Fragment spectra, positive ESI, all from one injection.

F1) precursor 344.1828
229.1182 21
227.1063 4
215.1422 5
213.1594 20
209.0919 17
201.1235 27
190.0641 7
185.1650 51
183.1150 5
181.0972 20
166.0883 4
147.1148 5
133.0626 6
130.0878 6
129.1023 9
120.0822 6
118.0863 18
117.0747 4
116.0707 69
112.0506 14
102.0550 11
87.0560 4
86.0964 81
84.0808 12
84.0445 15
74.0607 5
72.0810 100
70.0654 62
[M+H]+ of C15H25N3O6; a weak lead is Leu-Asp-Pro, CC(C)CC(N)C(=O)NC(CC(=O)O)C(=O)N1CCCC1C(=O)O or something close to it. Elutes at 37 s.
Structure candidates for C15H25N3O6 [M+H]+, most likely first: Leu-Asp-Pro, CC(C)CC(N)C(=O)NC(CC(=O)O)C(=O)N1CCCC1C(=O)O: 0.17; Ile-Asp-Pro, CCC(C)C(N)C(=O)NC(CC(=O)O)C(=O)N1CCCC1C(=O)O: 0.08; something else: 0.75
Assigned peaks: 70.0654 C4H8N+; 72.0810 C4H10N+; 74.0607 C3H8NO+; 84.0445 C4H6NO+; 84.0808 C5H10N+; 86.0964 C5H12N+; 87.0560 C3H7N2O+; 102.0550 C4H8NO2+; 112.0506 C4H6N3O+; 116.0707 C5H10NO2+; 118.0863 C5H12NO2+; 129.1023 C6H13N2O+; 181.0972 C9H13N2O2+; 185.1650 C10H21N2O+; 201.1235 C9H17N2O3+; 209.0919 C10H13N2O3+; 213.1594 C11H21N2O2+; 229.1182 C10H17N2O4+

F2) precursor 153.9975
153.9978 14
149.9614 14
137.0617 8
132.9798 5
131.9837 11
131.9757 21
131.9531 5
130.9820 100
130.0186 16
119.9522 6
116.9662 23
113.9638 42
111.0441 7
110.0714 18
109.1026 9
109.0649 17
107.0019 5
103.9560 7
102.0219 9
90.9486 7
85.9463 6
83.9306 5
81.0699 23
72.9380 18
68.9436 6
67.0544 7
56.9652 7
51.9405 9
Reads as inorganic or metal-containing ion. Elutes at 42 s.

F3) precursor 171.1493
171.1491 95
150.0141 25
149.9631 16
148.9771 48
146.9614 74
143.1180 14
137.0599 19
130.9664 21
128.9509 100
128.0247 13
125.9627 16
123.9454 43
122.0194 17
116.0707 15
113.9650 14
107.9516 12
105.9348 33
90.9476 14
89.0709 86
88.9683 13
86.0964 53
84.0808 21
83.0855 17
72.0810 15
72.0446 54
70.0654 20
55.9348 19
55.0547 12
Ion C9H19N2O+, likely [M+H]+ of C9H18N2O; structure open. Much of the strong signal is not assigned to this ion. Elutes at 40 s.

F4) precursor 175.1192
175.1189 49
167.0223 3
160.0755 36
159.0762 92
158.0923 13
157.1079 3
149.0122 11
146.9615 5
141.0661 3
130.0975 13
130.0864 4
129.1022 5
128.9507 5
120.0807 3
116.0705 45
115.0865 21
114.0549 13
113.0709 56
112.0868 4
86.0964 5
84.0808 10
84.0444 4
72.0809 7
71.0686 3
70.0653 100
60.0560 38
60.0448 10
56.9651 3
Likely Arginine, NC(N)=NCCCC(N)C(=O)O (C6H14N4O2, [M+H]+). Likely class: Carboxylic acids and derivatives. Elutes at 36 s.
Structure candidates for C6H14N4O2 [M+H]+, most likely first: Arginine, NC(N)=NCCCC(N)C(=O)O: 0.90; something else: 0.10
Assigned peaks: 60.0448 C2H6NO+; 70.0653 C4H8N+; 72.0809 C4H10N+; 84.0808 C5H10N+; 86.0964 C5H12N+; 112.0868 C5H10N3+; 113.0709 C5H9N2O+; 114.0549 C5H8NO2+; 115.0865 C5H11N2O+; 116.0705 C5H10NO2+ from *CCCC(N)C(=O)O; 130.0975 C5H12N3O+; 158.0923 C6H12N3O2+; 175.1189 C6H15N4O2+ (precursor)

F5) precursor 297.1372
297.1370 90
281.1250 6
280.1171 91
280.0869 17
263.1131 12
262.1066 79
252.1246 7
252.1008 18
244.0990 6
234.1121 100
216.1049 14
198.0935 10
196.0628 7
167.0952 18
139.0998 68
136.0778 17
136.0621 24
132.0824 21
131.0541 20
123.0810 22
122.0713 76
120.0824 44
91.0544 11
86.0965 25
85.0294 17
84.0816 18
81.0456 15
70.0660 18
Fragments with one fitting formula: 91.0544 C7H7+, 86.0965 C5H12N+, 85.0294 C4H5O2+, 84.0816 C5H10N+, 81.0456 C4H5N2+, 70.0660 C4H8N+. No formula scored well. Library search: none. Elutes at 45 s.

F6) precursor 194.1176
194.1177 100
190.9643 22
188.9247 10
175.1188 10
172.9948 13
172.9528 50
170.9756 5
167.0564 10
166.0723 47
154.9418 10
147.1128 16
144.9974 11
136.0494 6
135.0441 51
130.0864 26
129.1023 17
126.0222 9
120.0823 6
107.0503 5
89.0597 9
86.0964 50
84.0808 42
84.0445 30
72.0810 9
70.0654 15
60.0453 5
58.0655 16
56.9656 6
Ion C11H16NO2+, likely [M+H]+ of C11H15NO2; structure open. Elutes at 35 s.
Assigned peaks: 58.0655 C3H8N+; 60.0453 C2H6NO+; 70.0654 C4H8N+; 72.0810 C4H10N+; 84.0445 C4H6NO+; 84.0808 C5H10N+; 86.0964 C5H12N+; 107.0503 C7H7O+; 130.0864 C6H12NO2+; 135.0441 C8H7O2+; 194.1177 C11H16NO2+ (precursor)

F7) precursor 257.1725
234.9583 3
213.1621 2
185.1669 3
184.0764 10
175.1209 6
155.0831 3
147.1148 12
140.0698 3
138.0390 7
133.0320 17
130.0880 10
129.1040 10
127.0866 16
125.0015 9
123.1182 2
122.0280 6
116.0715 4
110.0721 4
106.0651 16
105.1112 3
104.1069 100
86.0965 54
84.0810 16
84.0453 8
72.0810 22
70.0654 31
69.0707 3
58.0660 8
Fragments with one fitting formula: 106.0651 C7H8N+, 104.1069 C5H14NO+, 86.0965 C5H12N+, 84.0810 C5H10N+, 72.0810 C4H10N+, 70.0654 C4H8N+, 58.0660 C3H8N+. No formula scored well. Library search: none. Elutes at 47 s.

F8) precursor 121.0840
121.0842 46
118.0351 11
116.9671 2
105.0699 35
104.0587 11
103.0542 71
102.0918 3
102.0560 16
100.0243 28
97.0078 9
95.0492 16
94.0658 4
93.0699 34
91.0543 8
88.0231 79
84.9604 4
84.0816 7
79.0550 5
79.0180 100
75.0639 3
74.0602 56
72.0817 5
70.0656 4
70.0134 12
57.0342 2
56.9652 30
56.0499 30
Best ion formula, uncertain: C8H10N+. The selected precursor is its M+1 isotope peak. Elutes at 44 s.

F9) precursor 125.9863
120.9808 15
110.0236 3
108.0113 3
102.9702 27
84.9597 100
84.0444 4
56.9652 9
Probably not a sample metabolite as such: calcium adduct ion, CaC3H4NO2+. Elutes at 37 s.

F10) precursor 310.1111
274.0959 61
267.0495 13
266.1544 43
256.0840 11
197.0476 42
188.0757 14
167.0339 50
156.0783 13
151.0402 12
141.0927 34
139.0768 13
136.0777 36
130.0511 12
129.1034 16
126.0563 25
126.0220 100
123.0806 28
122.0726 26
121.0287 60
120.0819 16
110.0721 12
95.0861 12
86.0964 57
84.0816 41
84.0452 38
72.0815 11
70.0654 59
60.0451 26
Ion C11H20NO9+, likely [M+H]+ of C11H19NO9; structure open. Likely class: Organooxygen compounds. Elutes at 47 s.
Structure candidates for C11H19NO9 [M+H]+, most likely first: N-acetylneuraminate, CC(=O)NC1C(O)CC(O)(C(=O)O)OC1C(O)C(O)CO: 0.30; Aceneuramic acid, CC(=O)NC(C(O)CC(=O)C(=O)O)C(O)C(O)C(O)CO: 0.22; CC(=O)NC(C(O)C(O)CO)C1OC(O)(C(=O)O)CC1O: 0.14; CC(=O)NC1C(O)CC2(OC1C(O)C(O)CO)OC2(O)O: 0.05; CC(=O)NC1C(O)CC(O)(C(=O)O)OC(C(O)CO)C1O: 0.04; something else: 0.25
Assigned peaks: 60.0451 C2H6NO+; 70.0654 C4H8N+; 72.0815 C4H10N+; 84.0452 C4H6NO+; 84.0816 C5H10N+; 86.0964 C5H12N+; 95.0861 C7H11+; 120.0819 C8H10N+; 121.0287 C7H5O2+; 123.0806 C8H11O+; 126.0563 C6H8NO2+; 130.0511 C5H8NO3+; 151.0402 C8H7O3+; 167.0339 C8H7O4+

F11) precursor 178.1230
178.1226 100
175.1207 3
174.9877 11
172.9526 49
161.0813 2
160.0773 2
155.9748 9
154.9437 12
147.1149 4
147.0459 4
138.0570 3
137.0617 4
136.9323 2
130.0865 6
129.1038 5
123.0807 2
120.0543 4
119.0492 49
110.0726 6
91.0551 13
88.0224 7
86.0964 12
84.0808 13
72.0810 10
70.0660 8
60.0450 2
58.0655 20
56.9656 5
Composition C11H16NO+; not identified further. Likely class: Benzene and substituted derivatives. Elutes at 46 s.
Structure candidates for C11H16NO [M]+, most likely first: (2-formylphenyl)methyl-trimethylazanium, C[N+](C)(C)Cc1ccccc1C=O: 0.28; (3-formylphenyl)methyl-trimethylazanium, C[N+](C)(C)Cc1cccc(C=O)c1: 0.22; trimethyl(phenacyl)azanium, C[N+](C)(C)CC(=O)c1ccccc1: 0.10; something else: 0.40
Assigned peaks: 58.0655 C3H8N+; 70.0660 C4H8N+; 72.0810 C4H10N+; 84.0808 C5H10N+; 86.0964 C5H12N+; 91.0551 C7H7+; 119.0492 C8H7O+; 178.1226 C11H16NO+ (precursor)

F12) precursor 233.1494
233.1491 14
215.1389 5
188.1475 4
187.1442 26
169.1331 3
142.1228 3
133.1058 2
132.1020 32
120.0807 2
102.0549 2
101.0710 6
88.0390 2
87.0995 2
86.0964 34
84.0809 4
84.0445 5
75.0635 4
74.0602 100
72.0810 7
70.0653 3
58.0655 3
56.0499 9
Ion C10H21N2O4+, likely [M+H]+ of C10H20N2O4; structure open. Likely class: Carboxylic acids and derivatives. Elutes at 36 s.
Structure candidates for C10H20N2O4 [M+H]+, most likely first: Threonylleucine, CC(C)CC(NC(=O)C(N)C(C)O)C(=O)O: 0.30; Thr-Ile, CCC(C)C(NC(=O)C(N)C(C)O)C(=O)O: 0.10; something else: 0.60
Assigned peaks: 56.0499 C3H6N+; 72.0810 C4H10N+; 74.0602 C3H8NO+; 84.0445 C4H6NO+; 86.0964 C5H12N+; 101.0710 C4H9N2O+; 132.1020 C6H14NO2+; 187.1442 C9H19N2O2+; 215.1389 C10H19N2O3+; 233.1491 C10H21N2O4+ (precursor)

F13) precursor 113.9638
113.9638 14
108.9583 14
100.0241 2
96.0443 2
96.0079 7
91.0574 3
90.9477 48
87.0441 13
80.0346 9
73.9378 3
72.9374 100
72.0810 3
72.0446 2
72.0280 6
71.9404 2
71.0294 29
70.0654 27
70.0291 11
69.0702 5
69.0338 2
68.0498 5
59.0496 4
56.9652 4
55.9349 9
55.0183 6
Probably not a sample metabolite as such: iron adduct ion, FeC2H4NO+. Elutes at 43 s.

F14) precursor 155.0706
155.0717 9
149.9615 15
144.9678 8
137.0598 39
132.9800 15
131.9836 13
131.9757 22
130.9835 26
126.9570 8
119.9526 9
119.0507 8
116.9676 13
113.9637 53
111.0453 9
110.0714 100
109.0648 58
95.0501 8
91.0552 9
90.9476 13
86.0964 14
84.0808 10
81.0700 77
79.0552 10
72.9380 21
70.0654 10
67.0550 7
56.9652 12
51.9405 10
Losses from the precursor: H2O to 137.0598, CH2O2 to 109.0648, C2H2O3 to 81.0700. Fragments with one fitting formula: 111.0453 C6H7O2+, 95.0501 C6H7O+, 91.0552 C7H7+, 81.0700 C6H9+, 79.0552 C6H7+, 67.0550 C5H7+. No formula scored well. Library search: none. Elutes at 38 s.

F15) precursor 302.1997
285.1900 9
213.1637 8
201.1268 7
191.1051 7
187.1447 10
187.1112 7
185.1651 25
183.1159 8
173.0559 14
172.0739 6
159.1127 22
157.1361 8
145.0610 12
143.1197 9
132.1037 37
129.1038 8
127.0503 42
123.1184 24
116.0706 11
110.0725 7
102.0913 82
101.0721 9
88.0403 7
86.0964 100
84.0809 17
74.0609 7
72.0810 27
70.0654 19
Fragments with one fitting formula: 101.0721 C4H9N2O+, 88.0403 C3H6NO2+, 86.0964 C5H12N+, 84.0809 C5H10N+, 74.0609 C3H8NO+, 72.0810 C4H10N+, 70.0654 C4H8N+. No formula scored well. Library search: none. Elutes at 44 s.

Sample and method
Sample origin: Mus musculus
Acquired on: Q-Exactive
Preparation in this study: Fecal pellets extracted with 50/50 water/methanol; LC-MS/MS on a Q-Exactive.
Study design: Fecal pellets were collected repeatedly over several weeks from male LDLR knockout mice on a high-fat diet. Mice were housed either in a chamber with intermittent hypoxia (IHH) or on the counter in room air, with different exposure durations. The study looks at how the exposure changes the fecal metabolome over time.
Material: feces
Setting: On counter
Treatment: room air control
Latitude and longitude as deposited: 32.84 N, 117.26 W
Genotype: LDLR knockout
Extract: 50/50 water/methanol
Time: collection 6
Cage: 4
Dose: 8 weeks
Medium: high-fat diet
Dataset: Mouse Fecal Metabolites
